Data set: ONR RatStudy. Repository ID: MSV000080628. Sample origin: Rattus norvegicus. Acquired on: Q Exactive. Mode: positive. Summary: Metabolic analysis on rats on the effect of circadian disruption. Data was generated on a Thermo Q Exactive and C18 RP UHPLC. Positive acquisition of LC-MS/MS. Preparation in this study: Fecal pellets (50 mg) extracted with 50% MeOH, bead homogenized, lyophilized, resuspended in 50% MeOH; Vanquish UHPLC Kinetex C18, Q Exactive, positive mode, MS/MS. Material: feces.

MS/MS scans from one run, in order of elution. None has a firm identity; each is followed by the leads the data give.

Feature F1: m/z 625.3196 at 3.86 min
pk 55.0548 334 C4H7+
pk 83.0856 432 C6H11+
pk 89.0598 115
pk 109.1014 115 C8H13+
pk 126.0913 731 C7H12NO+
pk 140.0685 207 C5H8N4O+•
pk 148.0756 118 C9H10NO+
pk 150.0914 463 C9H12NO+
pk 166.0861 270 C9H12NO2+
pk 168.1019 189 C9H14NO2+
pk 180.1018 762 C10H14NO2+
pk 196.0971 216 C10H14NO3+
pk 273.1572 352
pk 275.1745 259 C16H23N2O2+
pk 289.1545 321 C16H21N2O3+
pk 291.1686 234 C16H23N2O3+
pk 301.1529 638
pk 302.1584 117
pk 303.1704 96 C17H23N2O3+
pk 309.1803 96 C16H25N2O4+
pk 329.1730 295
pk 343.1654 428 C19H23N2O4+
pk 344.1734 999
pk 414.1793 223 C22H26N2O6+•
pk 422.2073 221 C24H28N3O4+
pk 464.2181 527 C26H30N3O5+
pk 468.2512 791
pk 469.2541 200
pk 482.2291 512
pk 483.2326 195
pk 500.2383 601 C26H34N3O7+
pk 501.2383 324 C30H33N2O5+
pk 593.3331 497
pk 594.3364 107
pk 607.3057 215
pk 625.3266 339 C33H45N4O8+ (precursor)
ID: Ion C33H45N4O8+, likely [M+H]+ of C33H44N4O8; structure open. A better scan would help confirm this. (p = 0.87)

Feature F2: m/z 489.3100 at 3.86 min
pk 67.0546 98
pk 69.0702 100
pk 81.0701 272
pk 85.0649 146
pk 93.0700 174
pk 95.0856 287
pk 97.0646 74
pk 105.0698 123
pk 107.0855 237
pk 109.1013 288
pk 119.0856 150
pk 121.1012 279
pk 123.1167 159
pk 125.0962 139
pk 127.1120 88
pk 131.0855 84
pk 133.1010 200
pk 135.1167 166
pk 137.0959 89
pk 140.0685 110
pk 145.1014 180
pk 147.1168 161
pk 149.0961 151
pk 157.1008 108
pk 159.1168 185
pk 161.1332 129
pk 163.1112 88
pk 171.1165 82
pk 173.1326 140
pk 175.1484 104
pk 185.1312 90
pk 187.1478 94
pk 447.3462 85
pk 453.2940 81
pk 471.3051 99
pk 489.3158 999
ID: By mass alone: 173.1326 C13H17+, 171.1165 C13H15+, 161.1332 C12H17+, 159.1168 C12H15+, 157.1008 C12H13+, 147.1168 C11H15+, 145.1014 C11H13+, 135.1167 C10H15+, 131.0855 C10H11+, 123.1167 C9H15+, 119.0856 C9H11+, 109.1013 C8H13+, 107.0855 C8H11+, 105.0698 C8H9+, 95.0856 C7H11+, 93.0700 C7H9+, 81.0701 C6H9+, 69.0702 C5H9+, 67.0546 C5H7+. Tentative formulas, best first: C31H41N2O3+, score 0.19.

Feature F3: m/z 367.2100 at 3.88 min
pk 81.0700 104 C6H9+
pk 85.0649 122 C5H9O+
pk 87.0442 146 C4H7O2+
pk 93.0699 122 C7H9+
pk 95.0855 155 C7H11+
pk 105.0699 116 C8H9+
pk 107.0855 849 C8H11+
pk 109.1013 135 C8H13+
pk 115.0389 170 C5H7O3+
pk 119.0856 99 C9H11+
pk 121.1012 254
pk 133.1012 139
pk 145.1012 106 C11H13+
pk 147.1167 215 C11H15+
pk 149.0961 999 C10H13O+
pk 150.1001 96
pk 155.1067 158 C9H15O2+
pk 159.1170 139 C12H15+
pk 167.1067 965 C10H15O2+
pk 168.1100 109
pk 175.1116 105 C12H15O+
pk 181.0857 123 C10H13O3+
pk 189.1637 225 C14H21+
pk 219.1378 200 C14H19O2+
pk 269.1894 129 C19H25O+
pk 271.2048 132 C19H27O+
pk 285.1848 214 C19H25O2+
pk 297.2201 187
pk 303.1954 393 C19H27O3+
pk 304.1983 107
pk 315.2313 935
pk 321.2055 165 C19H29O4+
pk 331.1891 98 C20H27O4+
pk 333.2415 302
pk 349.2005 149 C20H29O5+
pk 367.2088 596 C20H31O6+ (precursor)
ID: Ion formula probably C20H31O6+. This ion alone may not settle the call. (p = 0.62)

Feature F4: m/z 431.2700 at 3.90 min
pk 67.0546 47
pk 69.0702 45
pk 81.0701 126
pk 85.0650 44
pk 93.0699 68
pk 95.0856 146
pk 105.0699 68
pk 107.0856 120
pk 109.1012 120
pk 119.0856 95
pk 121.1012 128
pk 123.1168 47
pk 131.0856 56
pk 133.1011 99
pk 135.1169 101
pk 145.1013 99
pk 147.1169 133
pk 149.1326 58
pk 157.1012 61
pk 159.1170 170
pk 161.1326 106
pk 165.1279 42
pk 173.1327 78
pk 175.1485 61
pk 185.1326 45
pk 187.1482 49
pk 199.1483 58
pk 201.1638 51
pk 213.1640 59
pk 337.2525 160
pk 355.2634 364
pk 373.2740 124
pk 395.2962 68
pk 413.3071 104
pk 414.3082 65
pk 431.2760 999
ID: By mass alone: 173.1327 C13H17+, 161.1326 C12H17+, 159.1170 C12H15+, 157.1012 C12H13+, 149.1326 C11H17+, 147.1169 C11H15+, 145.1013 C11H13+, 135.1169 C10H15+, 131.0856 C10H11+, 123.1168 C9H15+, 119.0856 C9H11+, 109.1012 C8H13+, 107.0856 C8H11+, 105.0699 C8H9+, 95.0856 C7H11+, 93.0699 C7H9+, 81.0701 C6H9+, 69.0702 C5H9+, 67.0546 C5H7+. Tentative formulas, best first: C28H35N2O2+, score 0.16.

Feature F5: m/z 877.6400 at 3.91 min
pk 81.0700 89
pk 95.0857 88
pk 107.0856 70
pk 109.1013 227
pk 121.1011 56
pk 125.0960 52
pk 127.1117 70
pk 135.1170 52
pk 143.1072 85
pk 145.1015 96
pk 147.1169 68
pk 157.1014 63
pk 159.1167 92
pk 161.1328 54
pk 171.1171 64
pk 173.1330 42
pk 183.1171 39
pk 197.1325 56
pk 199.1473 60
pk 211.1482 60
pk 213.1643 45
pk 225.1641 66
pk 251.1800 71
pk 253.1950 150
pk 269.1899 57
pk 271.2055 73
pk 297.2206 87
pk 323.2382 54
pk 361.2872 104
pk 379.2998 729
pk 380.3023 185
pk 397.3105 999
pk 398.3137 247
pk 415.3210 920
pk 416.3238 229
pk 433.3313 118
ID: By mass alone: 171.1171 C13H15+, 161.1328 C12H17+, 159.1167 C12H15+, 157.1014 C12H13+, 147.1169 C11H15+, 145.1015 C11H13+, 143.1072 C8H15O2+, 135.1170 C10H15+, 109.1013 C8H13+, 107.0856 C8H11+, 95.0857 C7H11+, 81.0700 C6H9+.

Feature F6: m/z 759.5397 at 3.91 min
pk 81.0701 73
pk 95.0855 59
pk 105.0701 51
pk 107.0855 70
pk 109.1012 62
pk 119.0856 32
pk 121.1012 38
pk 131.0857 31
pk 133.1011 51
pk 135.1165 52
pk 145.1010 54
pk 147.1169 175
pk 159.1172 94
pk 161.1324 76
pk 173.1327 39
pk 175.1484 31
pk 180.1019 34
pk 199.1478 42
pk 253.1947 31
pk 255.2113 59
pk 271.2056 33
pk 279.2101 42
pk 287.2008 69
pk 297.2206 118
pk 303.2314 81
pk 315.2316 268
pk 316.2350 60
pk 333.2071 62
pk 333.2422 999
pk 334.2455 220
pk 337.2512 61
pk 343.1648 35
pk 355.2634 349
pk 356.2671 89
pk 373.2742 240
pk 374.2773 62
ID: By mass alone: 161.1324 C12H17+, 159.1172 C12H15+, 147.1169 C11H15+, 145.1010 C11H13+, 135.1165 C10H15+, 109.1012 C8H13+, 107.0855 C8H11+, 105.0701 C8H9+, 95.0855 C7H11+, 81.0701 C6H9+.

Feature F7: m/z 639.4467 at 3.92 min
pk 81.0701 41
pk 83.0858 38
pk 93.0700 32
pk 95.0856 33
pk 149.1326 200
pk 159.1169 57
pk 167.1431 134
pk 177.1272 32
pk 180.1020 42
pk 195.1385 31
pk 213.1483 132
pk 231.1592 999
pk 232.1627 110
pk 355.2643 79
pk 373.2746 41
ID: By mass alone: 159.1169 C12H15+, 149.1326 C11H17+.

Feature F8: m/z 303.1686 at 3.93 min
pk 95.0855 29
pk 109.1012 33
pk 124.0757 49 C7H10NO+
pk 133.1012 29
pk 147.1169 32
pk 148.0757 59 C9H10NO+
pk 166.0864 154 C9H12NO2+
pk 180.1017 50 C10H14NO2+
pk 230.1413 43
pk 243.1492 887 C15H19N2O+
pk 244.1527 161
pk 256.2140 50
pk 284.1314 79
pk 285.1579 38 C17H21N2O2+
pk 287.1385 31
pk 303.1694 999 C17H23N2O3+ (precursor)
ID: Tentatively CCC1=C(C)C(=O)NC1=Cc1[nH]c(C)c(CCC(=O)O)c1C or a related isomer (C17H22N2O3, [M+H]+). Likely class: Tetrapyrroles and derivatives. (p = 0.51).
Candidates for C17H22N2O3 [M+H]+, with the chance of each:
- CCC1=C(C)C(=O)NC1=Cc1[nH]c(C)c(CCC(=O)O)c1C: 29%
- CCC1=C(CC)C(=Cc2[nH]cc(CCC(=O)O)c2C)NC1=O: 5%
- CCC1=C(C)C(=O)NC1=Cc1cc(C)c(CCCC(=O)O)[nH]1: 4%
- none of these: 62%

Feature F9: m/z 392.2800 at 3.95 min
pk 81.0700 228 C6H9+
pk 93.0699 125 C7H9+
pk 95.0856 206 C7H11+
pk 105.0699 164 C8H9+
pk 107.0855 195 C8H11+
pk 109.1013 172 C8H13+
pk 119.0855 155 C9H11+
pk 121.1012 173
pk 131.0855 112 C10H11+
pk 133.1011 179
pk 135.1167 156 C10H15+
pk 145.1012 175 C11H13+
pk 147.1168 222 C11H15+
pk 149.0234 317 C8H5O3+
pk 149.1326 103 C11H17+
pk 157.1012 115 C12H13+
pk 159.1169 415 C12H15+
pk 160.1202 78
pk 161.1326 230 C12H17+
pk 171.1167 79 C13H15+
pk 173.1324 148 C13H17+
pk 175.1482 102 C13H19+
pk 185.1324 90 C14H17+
pk 199.1482 129 C15H19+
pk 213.1638 143 C16H21+
pk 215.1795 68 C16H23+
pk 251.1800 69
pk 311.2357 138 C22H31O+
pk 319.2418 98
pk 337.2520 341
pk 338.2549 116
pk 355.2632 999
pk 356.2664 388
pk 357.2352 70
pk 373.2734 320
pk 374.2764 76
ID: Ion formula probably C23H38NO4+. This ion alone may not settle the call. (p = 0.54)

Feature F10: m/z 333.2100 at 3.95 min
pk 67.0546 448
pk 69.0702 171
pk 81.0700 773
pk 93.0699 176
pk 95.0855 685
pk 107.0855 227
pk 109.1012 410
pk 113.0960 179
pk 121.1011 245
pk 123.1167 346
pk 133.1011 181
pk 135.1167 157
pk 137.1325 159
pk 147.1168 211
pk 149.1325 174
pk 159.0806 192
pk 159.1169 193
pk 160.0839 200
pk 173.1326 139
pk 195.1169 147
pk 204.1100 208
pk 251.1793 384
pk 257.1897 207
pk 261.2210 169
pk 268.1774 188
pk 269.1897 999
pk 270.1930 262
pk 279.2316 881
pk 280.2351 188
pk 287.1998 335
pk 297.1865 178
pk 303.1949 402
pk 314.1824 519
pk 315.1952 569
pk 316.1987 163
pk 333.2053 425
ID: By mass alone: 173.1326 C13H17+, 159.1169 C12H15+, 149.1325 C11H17+, 147.1168 C11H15+, 137.1325 C10H17+, 135.1167 C10H15+, 123.1167 C9H15+, 109.1012 C8H13+, 107.0855 C8H11+, 95.0855 C7H11+, 93.0699 C7H9+, 81.0700 C6H9+, 69.0702 C5H9+, 67.0546 C5H7+.

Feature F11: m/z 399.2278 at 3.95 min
pk 83.0856 45 C6H11+
pk 107.0491 232 C7H7O+
pk 108.0807 150 C7H10N+
pk 126.0913 62 C7H12NO+
pk 150.0914 161 C9H12NO+
pk 168.1020 999 C9H14NO2+
pk 169.1054 91
pk 180.1019 48 C10H14NO2+
pk 214.1226 120 C14H16NO+
pk 256.1331 35
pk 274.1434 525 C16H20NO3+
pk 275.1465 81
pk 275.1753 171 C16H23N2O2+
pk 276.1783 34
pk 293.1854 323 C16H25N2O3+
pk 294.1885 59
pk 339.2069 48 C21H27N2O2+
pk 399.2277 140 C23H31N2O4+ (precursor)
ID: Ion C23H31N2O4+, likely [M+H]+ of C23H30N2O4; structure open. (p = 0.84)

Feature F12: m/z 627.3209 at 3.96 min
pk 55.0548 31
pk 83.0856 63 C6H11+
pk 108.0808 107 C7H10N+
pk 126.0913 179 C7H12NO+
pk 150.0914 999 C9H12NO+
pk 151.0949 74
pk 166.0686 234 C9H12NS+
pk 168.0478 196 C8H10NOS+
pk 168.1019 221 C9H14NO2+
pk 210.0584 225 C10H12NO2S+
pk 233.1649 146 C14H21N2O+
pk 275.1751 705 C16H23N2O2+
pk 276.1782 116
pk 291.1511 64
pk 293.1855 279 C16H25N2O3+
pk 294.1887 49
pk 335.1422 182
pk 336.1452 32
ID: Ion formula probably C33H47N4O6S+. (p = 0.81)

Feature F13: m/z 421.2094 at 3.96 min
pk 67.0546 51 C5H7+
pk 81.0701 135 C6H9+
pk 88.0759 48 C4H10NO+
pk 89.1075 64 C4H13N2+
pk 93.0700 89 C7H9+
pk 95.0856 139 C7H11+
pk 105.0703 52 C8H9+
pk 107.0856 93 C8H11+
pk 109.1012 119 C8H13+
pk 119.0856 80 C9H11+
pk 121.1011 68
pk 123.1170 45 C9H15+
pk 133.1011 76
pk 135.1168 59 C10H15+
pk 145.1015 85 C11H13+
pk 147.1171 78 C11H15+
pk 148.0735 73 C7H11NNaO+
pk 149.0962 48 C10H13O+
pk 157.1015 57 C12H13+
pk 159.1167 64 C12H15+
pk 161.1326 46 C12H17+
pk 171.1167 53 C13H15+
pk 173.1173 89 C9H17O3+
pk 173.1328 45 C13H17+
pk 175.1114 48 C12H15O+
pk 229.1415 77 C10H22NaO4+
pk 245.1357 71
pk 295.2270 74
pk 315.1673 999 C16H24N2NaO3+
pk 316.1707 183
pk 351.2321 89
pk 367.2257 65
pk 369.2420 124
pk 385.2348 89
pk 387.2529 84
pk 421.2105 815 C23H30N2NaO4+ (precursor)
ID: Ion C23H30N2NaO4+, likely [M+Na]+ of C23H30N2O4; structure open. This ion alone may not settle the call. (p = 0.79)

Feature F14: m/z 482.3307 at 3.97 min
pk 75.0266 999 C3H7S+
pk 81.0701 60 C6H9+
pk 92.0529 270 C3H10NS+
pk 95.0856 69 C7H11+
pk 107.0855 78 C8H11+
pk 109.1013 60 C8H13+
pk 119.0855 57 C9H11+
pk 121.1012 59
pk 133.1011 86
pk 135.1168 50 C10H15+
pk 145.1012 68 C11H13+
pk 147.1169 80 C11H15+
pk 157.1013 52 C12H13+
pk 159.1170 97 C12H15+
pk 161.1327 54 C12H17+
pk 174.0947 132 C8H16NOS+
pk 199.1480 67 C15H19+
pk 209.1330 47 C16H17+
pk 211.1483 64 C16H19+
pk 213.1638 91 C16H21+
pk 225.1641 57 C17H21+
pk 227.1439 50 C16H19O+
pk 227.1791 57 C17H23+
pk 231.1744 58 C16H23O+
pk 241.1587 54 C17H21O+
pk 243.1740 49 C17H23O+
pk 319.2417 72 C24H31+
pk 337.2523 138 C24H33O+
pk 338.2556 46
pk 355.2632 70 C24H35O2+
pk 393.2780 69
pk 411.2883 92
pk 428.2979 250 C27H42NOS+
pk 429.3004 159 C24H45O4S+
pk 446.3087 397 C27H44NO2S+
pk 447.3093 124
ID: [M+H]+ of C27H47NO4S; best candidate, uncertain: CSCCNC(=O)CCC(C)C1CCC2C3C(O)C(O)C4CC(O)CCC4(C)C3CCC12C. Likely class: Steroids and steroid derivatives. (p = 0.54).
Candidates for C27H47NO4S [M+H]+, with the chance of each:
- CSCCNC(=O)CCC(C)C1CCC2C3C(O)C(O)C4CC(O)CCC4(C)C3CCC12C: 54%
- CSCCNC(=O)CCC(C)C1CCC2C3C(O)CC4CC(O)CCC4(C)C3CC(O)C12C: 17%
- none of these: 29%

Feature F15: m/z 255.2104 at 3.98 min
pk 56.9652 66
pk 69.0702 39 C5H9+
pk 81.0700 153 C6H9+
pk 93.0701 61 C7H9+
pk 95.0856 102 C7H11+
pk 105.0699 113 C8H9+
pk 107.0857 62 C8H11+
pk 109.1012 90 C8H13+
pk 113.9637 114
pk 119.0857 51 C9H11+
pk 121.1011 66
pk 131.0855 59 C10H11+
pk 133.1013 56
pk 135.0804 44
pk 135.1169 42 C10H15+
pk 137.0597 45
pk 145.1013 104 C11H13+
pk 147.1170 84 C11H15+
pk 149.1325 34 C11H17+
pk 159.1169 208 C12H15+
pk 161.1330 56 C12H17+
pk 173.1327 138 C13H17+
pk 180.0803 35
pk 181.0864 41
pk 182.0954 35
pk 188.0776 44
pk 199.1482 67 C15H19+
pk 201.1271 45
pk 203.1078 40
pk 204.0908 63
pk 213.0960 95
pk 215.1064 54
pk 219.1383 78
pk 224.1646 72
pk 237.1482 132
pk 255.2107 999 C19H27+ (precursor)
ID: Ion formula probably C19H27+. (p = 0.88)
